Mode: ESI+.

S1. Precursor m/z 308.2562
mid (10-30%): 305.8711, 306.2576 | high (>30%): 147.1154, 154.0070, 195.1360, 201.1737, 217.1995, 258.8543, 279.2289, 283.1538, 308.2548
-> Best ion formula, uncertain: C17H35NNaO2+. This ion alone may not settle the call. RT 6.7 min.

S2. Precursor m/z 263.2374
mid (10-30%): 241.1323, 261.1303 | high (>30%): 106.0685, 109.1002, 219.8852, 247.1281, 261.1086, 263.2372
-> Best ion formula, uncertain: C18H31O+. This scan alone may not settle the call. Some main peaks are unassigned, so the spectrum may be mixed. RT 7.5 min.

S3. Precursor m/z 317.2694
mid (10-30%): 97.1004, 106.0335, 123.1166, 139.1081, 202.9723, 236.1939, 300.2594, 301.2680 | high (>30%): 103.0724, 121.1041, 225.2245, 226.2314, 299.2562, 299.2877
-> Tentatively the lipid MG 15:0 (C18H36O4, [M+H]+). Some main peaks are unassigned, so the spectrum may be mixed. RT 7.3 min.

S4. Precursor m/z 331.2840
low (<10%): 95.0888, 137.1322 [C10H17+], 182.0669 | mid (10-30%): 109.0989, 123.1125, 151.1454, 157.1600 [C10H21O+], 221.2186, 240.2394, 257.2462 [C16H33O2+], 295.2301 | high (>30%): 239.2348 [C16H31O+], 313.2729 [C19H37O3+], 314.2764
-> Tentatively the lipid MG 16:0 (C19H38O4, [M+H]+). RT 7.6 min.

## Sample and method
Organism: Homo sapiens
Acquired on: maXis
Run details: method: electrospray ionization (positive), C18 reverse phase, maXis Impact; extract: ethanol-water (1:1); material: skin swab; clinical group: healthy
Project: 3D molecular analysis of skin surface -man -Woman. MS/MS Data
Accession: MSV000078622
